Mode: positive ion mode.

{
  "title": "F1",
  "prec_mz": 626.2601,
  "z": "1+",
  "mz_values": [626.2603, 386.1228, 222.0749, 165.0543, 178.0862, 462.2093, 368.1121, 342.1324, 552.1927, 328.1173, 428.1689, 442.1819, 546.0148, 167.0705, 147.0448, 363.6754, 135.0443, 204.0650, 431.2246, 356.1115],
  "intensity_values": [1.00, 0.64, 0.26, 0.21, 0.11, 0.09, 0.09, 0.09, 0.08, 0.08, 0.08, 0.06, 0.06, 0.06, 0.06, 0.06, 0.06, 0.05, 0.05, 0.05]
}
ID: Formula candidates: C33H40NO11+ 0.24. By mass alone: 167.0705 C9H11O3+. tR 338 s.

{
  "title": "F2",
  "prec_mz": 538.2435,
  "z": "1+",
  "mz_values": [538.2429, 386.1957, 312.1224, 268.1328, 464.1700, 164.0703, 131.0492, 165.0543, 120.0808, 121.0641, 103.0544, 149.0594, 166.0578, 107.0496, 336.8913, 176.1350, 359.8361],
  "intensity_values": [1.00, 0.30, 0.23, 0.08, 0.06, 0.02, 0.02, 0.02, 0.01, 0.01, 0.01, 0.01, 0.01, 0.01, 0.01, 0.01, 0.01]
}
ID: Formula candidates: C30H36NO8+ 0.81. Under C30H36NO8+: peaks explained: 464.1700 C26H26NO7+, 386.1957 C22H28NO5+, 312.1224 C18H18NO4+, 268.1328 C17H18NO2+, 165.0543 C9H9O3+, 164.0703 C9H10NO2+, 131.0492 C9H7O+, 120.0808 C8H10N+. tR 337 s.

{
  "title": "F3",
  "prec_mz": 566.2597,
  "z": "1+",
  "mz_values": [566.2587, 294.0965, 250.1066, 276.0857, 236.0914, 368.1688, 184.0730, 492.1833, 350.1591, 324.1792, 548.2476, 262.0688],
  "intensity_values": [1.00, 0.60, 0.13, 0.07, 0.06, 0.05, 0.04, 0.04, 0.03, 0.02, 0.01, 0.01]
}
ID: Tentative composition C28H40NO11+. A better scan would help confirm this. tR 349 s.
Fragment ions: m/z 566.2587 C28H40NO11+ (precursor); m/z 368.1688 C18H26NO7+ (loss of C10H14O4); m/z 350.1591 C18H24NO6+; m/z 294.0965 C14H16NO6+; m/z 276.0857 C14H14NO5+; m/z 250.1066 C13H16NO4+; m/z 236.0914 C12H14NO4+

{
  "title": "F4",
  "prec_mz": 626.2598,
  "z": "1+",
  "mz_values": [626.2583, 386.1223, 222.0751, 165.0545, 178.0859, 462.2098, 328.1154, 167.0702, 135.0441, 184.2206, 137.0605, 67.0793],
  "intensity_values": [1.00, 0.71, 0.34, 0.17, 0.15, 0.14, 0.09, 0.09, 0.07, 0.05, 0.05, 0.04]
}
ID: Formula candidates: C33H40NO11+ 0.44. By mass alone: 167.0702 C9H11O3+. tR 341 s.

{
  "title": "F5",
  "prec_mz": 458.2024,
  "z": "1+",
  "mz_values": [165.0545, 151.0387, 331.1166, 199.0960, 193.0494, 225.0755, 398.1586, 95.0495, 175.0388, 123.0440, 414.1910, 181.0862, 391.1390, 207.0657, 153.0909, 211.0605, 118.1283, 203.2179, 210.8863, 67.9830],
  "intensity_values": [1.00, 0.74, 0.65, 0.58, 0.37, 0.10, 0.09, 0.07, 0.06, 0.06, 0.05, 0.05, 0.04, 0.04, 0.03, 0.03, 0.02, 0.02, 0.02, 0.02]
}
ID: Tentative composition C21H32NO10+. A better scan would help confirm this. tR 344 s.
Fragment ions: m/z 391.1390 C20H23O8+ (loss of CH9NO2); m/z 331.1166 C18H19O6+ (loss of C3H13NO4); m/z 225.0755 C11H13O5+; m/z 199.0960 C10H15O4+; m/z 193.0494 C10H9O4+; m/z 181.0862 C10H13O3+; m/z 175.0388 C10H7O3+; m/z 165.0545 C9H9O3+; m/z 151.0387 C8H7O3+; m/z 123.0440 C7H7O2+; m/z 95.0495 C6H7O+
Chance of each structure for C21H28O10 [M+NH4]+: Grandidentoside, O=C(C=Cc1ccc(O)c(O)c1)OC1C(OC2CCCCC2O)OC(CO)C(O)C1O: 7%; O=C(C=Cc1ccc(O)c(O)c1)OC1C(O)C(CO)OC(OC2CCCCC2O)C1O: 4%; not listed: 89%

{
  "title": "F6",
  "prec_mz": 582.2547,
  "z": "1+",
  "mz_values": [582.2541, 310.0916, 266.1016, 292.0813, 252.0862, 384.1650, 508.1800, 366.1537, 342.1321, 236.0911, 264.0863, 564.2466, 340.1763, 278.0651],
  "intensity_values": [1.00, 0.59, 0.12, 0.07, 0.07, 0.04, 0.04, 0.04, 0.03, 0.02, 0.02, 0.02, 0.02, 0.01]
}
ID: Tentative composition C28H40NO12+. A better scan would help confirm this. tR 343 s.
Fragment ions: m/z 582.2541 C28H40NO12+ (precursor); m/z 508.1800 C24H30NO11+ (loss of C4H10O); m/z 384.1650 C18H26NO8+ (loss of C10H14O4); m/z 366.1537 C18H24NO7+; m/z 342.1321 C19H20NO5+; m/z 310.0916 C14H16NO7+; m/z 292.0813 C14H14NO6+; m/z 266.1016 C13H16NO5+; m/z 252.0862 C12H14NO5+

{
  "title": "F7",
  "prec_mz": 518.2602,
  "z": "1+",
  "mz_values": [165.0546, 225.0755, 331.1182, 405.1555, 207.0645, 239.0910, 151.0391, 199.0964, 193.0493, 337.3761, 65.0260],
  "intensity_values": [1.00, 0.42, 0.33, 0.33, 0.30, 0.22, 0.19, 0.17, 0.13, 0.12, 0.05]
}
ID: Tentative composition C24H40NO11+. A better scan would help confirm this. tR 348 s.
Fragment ions: m/z 239.0910 C12H15O5+; m/z 225.0755 C11H13O5+; m/z 207.0645 C11H11O4+; m/z 199.0964 C10H15O4+; m/z 193.0493 C10H9O4+; m/z 165.0546 C9H9O3+; m/z 151.0391 C8H7O3+

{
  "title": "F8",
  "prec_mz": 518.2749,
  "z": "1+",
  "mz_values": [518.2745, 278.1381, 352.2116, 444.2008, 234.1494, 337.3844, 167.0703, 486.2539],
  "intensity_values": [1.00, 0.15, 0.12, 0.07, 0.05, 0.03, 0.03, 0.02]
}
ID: Tentative composition C28H40NO8+. tR 351 s.
Fragment ions: m/z 518.2745 C28H40NO8+ (precursor); m/z 444.2008 C24H30NO7+ (loss of C4H10O); m/z 352.2116 C19H30NO5+ (loss of C9H10O3); m/z 278.1381 C15H20NO4+; m/z 234.1494 C14H20NO2+; m/z 167.0703 C9H11O3+
Chance of each structure for C28H39NO8 [M+H]+: CCCCOCCN(CCOc1ccc(CC(OCC)C(=O)O)cc1)C(=O)Oc1cc(C)ccc1OC: 39%; not listed: 61%

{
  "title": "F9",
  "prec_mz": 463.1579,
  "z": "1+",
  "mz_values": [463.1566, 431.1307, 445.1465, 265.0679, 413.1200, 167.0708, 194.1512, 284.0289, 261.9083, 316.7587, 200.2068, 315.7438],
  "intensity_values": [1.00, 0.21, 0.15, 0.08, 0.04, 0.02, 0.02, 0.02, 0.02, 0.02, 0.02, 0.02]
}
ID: Tentative composition C21H28NaO10+. A better scan would help confirm this. tR 344 s.
Fragment ions: m/z 463.1566 C21H28NaO10+ (precursor); m/z 445.1465 C21H26NaO9+ (loss of H2O); m/z 431.1307 C20H24NaO9+ (loss of CH4O); m/z 265.0679 C11H14NaO6+ (loss of C10H14O4); m/z 167.0708 C9H11O3+

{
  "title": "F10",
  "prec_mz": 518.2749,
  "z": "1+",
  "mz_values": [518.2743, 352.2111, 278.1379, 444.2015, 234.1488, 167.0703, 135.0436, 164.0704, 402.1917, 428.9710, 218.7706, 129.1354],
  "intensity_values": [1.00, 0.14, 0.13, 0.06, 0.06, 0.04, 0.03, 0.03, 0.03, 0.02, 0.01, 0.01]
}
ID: Tentative composition C28H40NO8+. tR 352 s.
Fragment ions: m/z 518.2743 C28H40NO8+ (precursor); m/z 444.2015 C24H30NO7+ (loss of C4H10O); m/z 402.1917 C22H28NO6+ (loss of C6H12O2); m/z 352.2111 C19H30NO5+ (loss of C9H10O3); m/z 278.1379 C15H20NO4+; m/z 234.1488 C14H20NO2+; m/z 167.0703 C9H11O3+; m/z 164.0704 C9H10NO2+; m/z 135.0436 C8H7O2+
Chance of each structure for C28H39NO8 [M+H]+: CCCCOCCN(CCOc1ccc(CC(OCC)C(=O)O)cc1)C(=O)Oc1cc(C)ccc1OC: 39%; not listed: 61%

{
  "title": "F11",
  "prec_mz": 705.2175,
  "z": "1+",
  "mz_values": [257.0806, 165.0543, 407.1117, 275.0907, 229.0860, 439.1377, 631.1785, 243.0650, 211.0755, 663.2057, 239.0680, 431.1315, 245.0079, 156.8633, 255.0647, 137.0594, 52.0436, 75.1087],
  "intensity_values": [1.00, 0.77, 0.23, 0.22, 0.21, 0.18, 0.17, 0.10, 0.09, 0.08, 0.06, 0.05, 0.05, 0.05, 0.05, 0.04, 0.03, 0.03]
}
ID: Formula candidates: C37H37O14+ 0.71. If right, neutral C37H36O14, [M+H]+. Under C37H37O14+: peaks explained: 663.2057 C35H35O13+, 631.1785 C34H31O12+, 439.1377 C24H23O8+, 431.1315 C22H23O9+, 407.1117 C23H19O7+, 275.0907 C15H15O5+, 257.0806 C15H13O4+, 255.0647 C15H11O4+, 243.0650 C14H11O4+, 229.0860 C14H13O3+, 211.0755 C14H11O2+, 165.0543 C9H9O3+, 137.0594 C8H9O2+. tR 340 s.

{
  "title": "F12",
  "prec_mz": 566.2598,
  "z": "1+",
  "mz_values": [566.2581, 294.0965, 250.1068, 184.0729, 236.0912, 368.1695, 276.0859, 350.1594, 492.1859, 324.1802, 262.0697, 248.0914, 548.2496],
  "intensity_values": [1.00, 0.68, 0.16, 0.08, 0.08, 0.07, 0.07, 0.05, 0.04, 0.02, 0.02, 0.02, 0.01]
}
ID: Tentative composition C28H40NO11+. A better scan would help confirm this. tR 350 s.
Fragment ions: m/z 566.2581 C28H40NO11+ (precursor); m/z 492.1859 C24H30NO10+ (loss of C4H10O); m/z 368.1695 C18H26NO7+ (loss of C10H14O4); m/z 350.1594 C18H24NO6+; m/z 294.0965 C14H16NO6+; m/z 276.0859 C14H14NO5+; m/z 250.1068 C13H16NO4+; m/z 236.0912 C12H14NO4+; m/z 184.0729 C9H12O4+•

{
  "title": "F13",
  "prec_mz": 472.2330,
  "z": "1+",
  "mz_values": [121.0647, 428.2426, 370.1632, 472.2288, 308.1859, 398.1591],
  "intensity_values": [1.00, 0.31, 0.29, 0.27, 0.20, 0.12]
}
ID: Formula candidates: C26H34NO7+ 0.83. Under C26H34NO7+: fragments: 428.2426 C25H34NO5+, 398.1591 C22H24NO6+, 370.1632 C21H24NO5+, 308.1859 C17H26NO4+, 121.0647 C8H9O+. Neutral losses: CO2 to 428.2426. tR 350 s.

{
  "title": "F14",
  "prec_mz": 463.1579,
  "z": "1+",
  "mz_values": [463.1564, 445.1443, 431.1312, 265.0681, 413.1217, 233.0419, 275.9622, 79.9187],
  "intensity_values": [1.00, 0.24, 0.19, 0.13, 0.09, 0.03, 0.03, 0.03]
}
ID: Tentative composition C21H28NaO10+. A better scan would help confirm this. tR 345 s.
Fragment ions: m/z 463.1564 C21H28NaO10+ (precursor); m/z 431.1312 C20H24NaO9+ (loss of CH4O); m/z 265.0681 C11H14NaO6+ (loss of C10H14O4); m/z 233.0419 C10H10NaO5+

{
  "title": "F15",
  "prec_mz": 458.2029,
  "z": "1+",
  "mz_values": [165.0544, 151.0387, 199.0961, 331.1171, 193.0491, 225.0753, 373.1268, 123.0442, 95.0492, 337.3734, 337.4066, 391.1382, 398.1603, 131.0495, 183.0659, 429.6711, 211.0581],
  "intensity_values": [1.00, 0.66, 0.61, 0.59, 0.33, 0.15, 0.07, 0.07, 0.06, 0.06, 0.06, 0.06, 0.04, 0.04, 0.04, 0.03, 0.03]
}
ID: Formula candidates: C21H32NO10+ 0.27. By mass alone: 123.0442 C7H7O2+, 95.0492 C6H7O+. tR 349 s.

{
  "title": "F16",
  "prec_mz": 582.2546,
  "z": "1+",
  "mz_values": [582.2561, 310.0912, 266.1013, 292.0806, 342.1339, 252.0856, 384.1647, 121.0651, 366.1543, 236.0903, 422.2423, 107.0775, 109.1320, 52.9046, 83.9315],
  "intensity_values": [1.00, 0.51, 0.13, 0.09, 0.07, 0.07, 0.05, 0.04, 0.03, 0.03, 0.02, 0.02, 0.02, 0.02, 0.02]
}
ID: Tentative composition C28H40NO12+. A better scan would help confirm this. tR 343 s.
Fragment ions: m/z 582.2561 C28H40NO12+ (precursor); m/z 384.1647 C18H26NO8+ (loss of C10H14O4); m/z 366.1543 C18H24NO7+; m/z 342.1339 C19H20NO5+; m/z 310.0912 C14H16NO7+; m/z 292.0806 C14H14NO6+; m/z 266.1013 C13H16NO5+; m/z 252.0856 C12H14NO5+; m/z 121.0651 C8H9O+

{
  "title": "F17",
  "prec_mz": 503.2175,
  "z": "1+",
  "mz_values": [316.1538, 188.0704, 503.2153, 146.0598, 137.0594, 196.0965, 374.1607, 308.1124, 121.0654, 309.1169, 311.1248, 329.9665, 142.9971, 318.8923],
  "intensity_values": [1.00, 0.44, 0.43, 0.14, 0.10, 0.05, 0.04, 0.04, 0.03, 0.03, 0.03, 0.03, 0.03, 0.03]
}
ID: Tentative composition C29H31N2O6+. tR 336 s.
Fragment ions: m/z 503.2153 C29H31N2O6+ (precursor); m/z 374.1607 C20H24NO6+ (loss of C9H7N); m/z 316.1538 C18H22NO4+ (loss of C11H9NO2); m/z 308.1124 C15H18NO6+ (loss of C14H13N); m/z 196.0965 C10H14NO3+; m/z 188.0704 C11H10NO2+; m/z 146.0598 C9H8NO+; m/z 137.0594 C8H9O2+

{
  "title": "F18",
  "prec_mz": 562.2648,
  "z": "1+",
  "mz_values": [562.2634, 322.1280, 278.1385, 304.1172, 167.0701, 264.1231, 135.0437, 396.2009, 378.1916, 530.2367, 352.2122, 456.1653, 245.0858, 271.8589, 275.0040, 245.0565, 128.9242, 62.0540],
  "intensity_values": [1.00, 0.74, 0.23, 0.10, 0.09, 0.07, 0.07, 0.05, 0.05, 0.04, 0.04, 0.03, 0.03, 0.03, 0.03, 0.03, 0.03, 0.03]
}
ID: Formula candidates: C29H40NO10+ 0.73. Under C29H40NO10+: main product ions: 530.2367 C28H36NO9+, 396.2009 C20H30NO7+, 378.1916 C20H28NO6+, 352.2122 C19H30NO5+, 322.1280 C16H20NO6+, 304.1172 C16H18NO5+, 278.1385 C15H20NO4+, 264.1231 C14H18NO4+, 245.0858 C7H17O9+, 167.0701 C9H11O3+, 135.0437 C8H7O2+. tR 351 s.

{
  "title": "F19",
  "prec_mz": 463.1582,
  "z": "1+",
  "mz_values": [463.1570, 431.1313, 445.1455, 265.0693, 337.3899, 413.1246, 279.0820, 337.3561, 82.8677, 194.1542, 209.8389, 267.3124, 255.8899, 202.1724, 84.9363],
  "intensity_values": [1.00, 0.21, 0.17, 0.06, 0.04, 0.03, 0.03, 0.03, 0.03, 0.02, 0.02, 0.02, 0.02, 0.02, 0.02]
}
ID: Tentative composition C21H28NaO10+. A better scan would help confirm this. tR 343 s.
Fragment ions: m/z 463.1570 C21H28NaO10+ (precursor); m/z 445.1455 C21H26NaO9+ (loss of H2O); m/z 431.1313 C20H24NaO9+ (loss of CH4O); m/z 265.0693 C13H13O6+ (loss of C8H15NaO4)

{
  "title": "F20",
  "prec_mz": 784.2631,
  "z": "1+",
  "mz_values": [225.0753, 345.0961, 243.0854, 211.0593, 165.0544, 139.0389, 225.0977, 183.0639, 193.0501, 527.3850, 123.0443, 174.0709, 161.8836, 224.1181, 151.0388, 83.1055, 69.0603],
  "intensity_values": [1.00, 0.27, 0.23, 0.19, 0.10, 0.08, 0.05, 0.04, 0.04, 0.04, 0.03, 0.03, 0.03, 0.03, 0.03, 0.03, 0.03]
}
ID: Likely formula C35H42O19 ([M+NH4]+, ion C35H46NO19+). tR 336 s.
Fragment ions: m/z 345.0961 C18H17O7+; m/z 243.0854 C11H15O6+; m/z 225.0753 C11H13O5+; m/z 211.0593 C10H11O5+; m/z 193.0501 C10H9O4+; m/z 165.0544 C9H9O3+; m/z 139.0389 C7H7O3+

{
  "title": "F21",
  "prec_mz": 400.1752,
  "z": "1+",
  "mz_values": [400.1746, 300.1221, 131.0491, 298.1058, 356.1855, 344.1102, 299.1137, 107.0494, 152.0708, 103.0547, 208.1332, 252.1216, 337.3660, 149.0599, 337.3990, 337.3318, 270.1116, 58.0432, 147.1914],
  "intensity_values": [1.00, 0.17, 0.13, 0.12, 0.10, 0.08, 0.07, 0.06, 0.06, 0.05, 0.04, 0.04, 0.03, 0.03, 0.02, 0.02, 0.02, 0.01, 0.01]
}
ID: Tentative composition C22H26NO6+. tR 336 s.
Fragment ions: m/z 400.1746 C22H26NO6+ (precursor); m/z 356.1855 C21H26NO4+ (loss of CO2); m/z 300.1221 C17H18NO4+ (loss of C5H8O2); m/z 299.1137 C17H17NO4+•; m/z 298.1058 C17H16NO4+ (loss of C5H10O2); m/z 270.1116 C16H16NO3+ (loss of C6H10O3); m/z 208.1332 C12H18NO2+ (loss of C10H8O4); m/z 152.0708 C8H10NO2+; m/z 149.0599 C9H9O2+; m/z 131.0491 C9H7O+; m/z 107.0494 C7H7O+; m/z 103.0547 C8H7+

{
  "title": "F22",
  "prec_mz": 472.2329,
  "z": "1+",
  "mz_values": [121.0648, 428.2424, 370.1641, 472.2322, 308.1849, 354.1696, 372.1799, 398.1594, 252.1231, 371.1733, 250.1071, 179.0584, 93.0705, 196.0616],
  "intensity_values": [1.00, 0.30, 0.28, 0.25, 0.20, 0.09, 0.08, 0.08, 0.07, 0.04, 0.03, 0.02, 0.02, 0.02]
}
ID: Neutral losses: CO2 to 428.2424. By mass alone: 121.0648 C8H9O+. tR 347 s.

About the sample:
Sample origin: Olea europaea
MS platform: Orbitrap Fusion
Study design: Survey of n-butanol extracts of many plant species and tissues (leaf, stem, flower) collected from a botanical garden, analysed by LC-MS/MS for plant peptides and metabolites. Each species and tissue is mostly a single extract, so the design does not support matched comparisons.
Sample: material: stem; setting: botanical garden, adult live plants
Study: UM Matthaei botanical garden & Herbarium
